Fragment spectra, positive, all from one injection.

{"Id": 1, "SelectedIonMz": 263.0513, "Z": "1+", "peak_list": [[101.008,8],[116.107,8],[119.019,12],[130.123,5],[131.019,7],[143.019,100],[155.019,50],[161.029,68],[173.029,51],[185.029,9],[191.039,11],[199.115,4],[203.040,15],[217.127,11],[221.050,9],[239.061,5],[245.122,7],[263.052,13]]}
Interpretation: Formula: undetermined. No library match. Retention 0.3 min.

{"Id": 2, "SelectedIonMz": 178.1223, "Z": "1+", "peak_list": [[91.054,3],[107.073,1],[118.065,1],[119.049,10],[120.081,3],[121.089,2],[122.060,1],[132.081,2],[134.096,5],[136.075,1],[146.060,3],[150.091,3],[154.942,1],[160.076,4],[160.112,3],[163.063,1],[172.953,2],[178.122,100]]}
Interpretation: Composition C11H16NO+; not identified further. A better scan would help confirm this. (p = 0.98). Retention 0.6 min.
Peak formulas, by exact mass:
- 91.054 = C7H7+ loss of C4H9NO
- 107.073 = C7H9N+•
- 118.065 = C8H8N+ loss of C3H8O
- 119.049 = C8H7O+ loss of C3H9N
- 120.081 = C8H10N+ loss of C3H6O
- 122.060 = C7H8NO+ loss of C4H8
- 132.081 = C9H10N+ loss of C2H6O
- 134.096 = C9H12N+ loss of C2H4O
- 136.075 = C8H10NO+ loss of C3H6
- 150.091 = C9H12NO+ loss of C2H4
- 160.112 = C11H14N+ loss of H2O
- 178.122 = precursor

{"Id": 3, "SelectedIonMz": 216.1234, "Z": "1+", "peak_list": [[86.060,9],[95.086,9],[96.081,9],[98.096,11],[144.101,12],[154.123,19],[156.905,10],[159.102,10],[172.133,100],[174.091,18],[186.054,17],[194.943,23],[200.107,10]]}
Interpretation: Best ion formula, uncertain: C10H18NO4+. (p = 0.71). Retention 1.0 min.
Peak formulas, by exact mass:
- 86.060 = C4H8NO+ loss of C6H10O3
- 95.086 = C7H11+ loss of C3H7NO4
- 96.081 = C6H10N+ loss of C4H8O4
- 98.096 = C6H12N+ loss of C4H6O4
- 144.101 = C7H14NO2+ loss of C3H4O2
- 154.123 = C9H16NO+ loss of CH2O3
- 159.102 = C8H15O3+ loss of C2H3NO
- 172.133 = C9H18NO2+ loss of CO2

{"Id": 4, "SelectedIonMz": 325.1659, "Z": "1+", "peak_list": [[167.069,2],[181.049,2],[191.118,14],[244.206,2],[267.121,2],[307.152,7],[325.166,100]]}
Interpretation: Likely formula C18H20N4O2 ([M+H]+, ion C18H21N4O2+). A better scan would help confirm this. (p = 0.72). Retention 1.1 min.
Peak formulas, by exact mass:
- 167.069 = C7H9N3O2+•
- 191.118 = C11H15N2O+ loss of C7H6N2O
- 325.166 = precursor
Structure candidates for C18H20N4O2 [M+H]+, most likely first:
- O=C(c1n[nH]c2c1CCC2)N1CC2CC(C1)c1cccc(=O)n1C2: 0.11
- not listed: 0.89

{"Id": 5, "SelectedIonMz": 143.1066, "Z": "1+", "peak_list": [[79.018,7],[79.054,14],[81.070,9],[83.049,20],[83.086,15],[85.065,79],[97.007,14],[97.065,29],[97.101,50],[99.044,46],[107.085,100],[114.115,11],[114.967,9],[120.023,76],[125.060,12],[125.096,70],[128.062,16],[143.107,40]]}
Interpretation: Likely formula C8H14O2 ([M+H]+, ion C8H15O2+). (p = 0.76). Retention 1.6 min.
Peak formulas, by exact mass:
- 79.054 = C6H7+ loss of C2H8O2
- 81.070 = C6H9+ loss of C2H6O2
- 83.049 = C5H7O+ loss of C3H8O
- 83.086 = C6H11+ loss of C2H4O2
- 85.065 = C5H9O+ loss of C3H6O
- 97.065 = C6H9O+ loss of C2H6O
- 97.101 = C7H13+ loss of CH2O2
- 99.044 = C5H7O2+ loss of C3H8
- 107.085 = C8H11+ loss of 2 H2O
- 143.107 = precursor

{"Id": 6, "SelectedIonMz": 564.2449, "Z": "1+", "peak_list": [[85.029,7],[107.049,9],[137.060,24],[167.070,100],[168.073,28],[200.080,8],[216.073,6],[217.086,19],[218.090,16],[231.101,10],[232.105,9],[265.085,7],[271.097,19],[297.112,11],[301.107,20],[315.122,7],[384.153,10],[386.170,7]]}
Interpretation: By mass alone: 137.060 C8H9O2+, 107.049 C7H7O+, 85.029 C4H5O2+. Formula: undetermined. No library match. Retention 2.6 min.

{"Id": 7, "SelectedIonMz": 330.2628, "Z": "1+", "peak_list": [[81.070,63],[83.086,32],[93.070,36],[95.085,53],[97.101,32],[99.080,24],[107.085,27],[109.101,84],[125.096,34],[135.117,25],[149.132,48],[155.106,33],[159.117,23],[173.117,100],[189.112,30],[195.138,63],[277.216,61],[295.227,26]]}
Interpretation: Likely formula C18H32O4 ([M+NH4]+, ion C18H36NO4+). (p = 0.78). Retention 4.2 min.
Peak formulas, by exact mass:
- 81.070 = C6H9+
- 83.086 = C6H11+
- 93.070 = C7H9+
- 95.085 = C7H11+
- 97.101 = C7H13+
- 99.080 = C6H11O+
- 107.085 = C8H11+
- 109.101 = C8H13+
- 135.117 = C10H15+ loss of C8H21NO4
- 149.132 = C11H17+ loss of C7H19NO4
- 155.106 = C9H15O2+ loss of C9H21NO2
- 159.117 = C12H15+ loss of C6H21NO4
- 173.117 = C9H17O3+ loss of C9H19NO
- 189.112 = C9H17O4+ loss of C9H19N
- 277.216 = C18H29O2+ loss of 2 H2O + NH3
- 295.227 = C18H31O3+ loss of H2O + NH3

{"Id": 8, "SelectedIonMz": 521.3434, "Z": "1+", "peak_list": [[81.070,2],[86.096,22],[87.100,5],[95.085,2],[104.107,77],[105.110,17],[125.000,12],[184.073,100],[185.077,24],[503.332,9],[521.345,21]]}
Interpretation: Likely formula C26H50NO7P ([M+H]+, ion C26H51NO7P+). The selected precursor is its M+1 isotope peak. (p = 0.82). Retention 5.6 min.

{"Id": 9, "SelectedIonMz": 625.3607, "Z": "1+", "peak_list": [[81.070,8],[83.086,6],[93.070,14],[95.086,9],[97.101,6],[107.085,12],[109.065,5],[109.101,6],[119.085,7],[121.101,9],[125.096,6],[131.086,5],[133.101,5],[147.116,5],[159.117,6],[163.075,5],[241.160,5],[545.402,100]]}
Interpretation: Tentatively CCCCCCCCCCCCCCOCCOCCOCCOCCOCCOCCOCCOS(=O)(=O)O or a related isomer (C28H58O11S, [M+Na]+). Another ion of the same compound would help confirm this. (p = 0.60). Retention 7.0 min.
Peak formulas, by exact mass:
- 81.070 = C6H9+
- 83.086 = C6H11+
- 93.070 = C7H9+
- 95.086 = C7H11+
- 97.101 = C7H13+
- 107.085 = C8H11+
- 109.065 = C7H9O+
- 109.101 = C8H13+
- 119.085 = C9H11+
- 131.086 = C10H11+
- 133.101 = C10H13+
- 147.116 = C11H15+
- 159.117 = C12H15+
- 163.075 = C10H11O2+
- 241.160 = C12H26NaOS+
- 545.402 = C28H58NaO8+ loss of SO3

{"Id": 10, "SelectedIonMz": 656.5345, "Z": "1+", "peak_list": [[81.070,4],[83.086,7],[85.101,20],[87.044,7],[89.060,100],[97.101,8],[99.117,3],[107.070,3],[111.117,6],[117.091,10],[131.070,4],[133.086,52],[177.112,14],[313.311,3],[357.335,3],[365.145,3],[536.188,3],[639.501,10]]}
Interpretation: By mass alone: 133.086 C6H13O3+, 117.091 C6H13O2+, 111.117 C8H15+, 97.101 C7H13+, 89.060 C4H9O2+, 87.044 C4H7O2+, 85.101 C6H13+, 83.086 C6H11+. Possible markers: 133.086 (polyethylene glycol unit), 89.060 (polyethylene glycol unit). Formula: undetermined. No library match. Retention 8.3 min.

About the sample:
Species named by the depositors: Homo sapiens
Mass spectrometer: Q Exactive
This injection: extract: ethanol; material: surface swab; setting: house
Dataset: Homechem LCMS data
Keywords: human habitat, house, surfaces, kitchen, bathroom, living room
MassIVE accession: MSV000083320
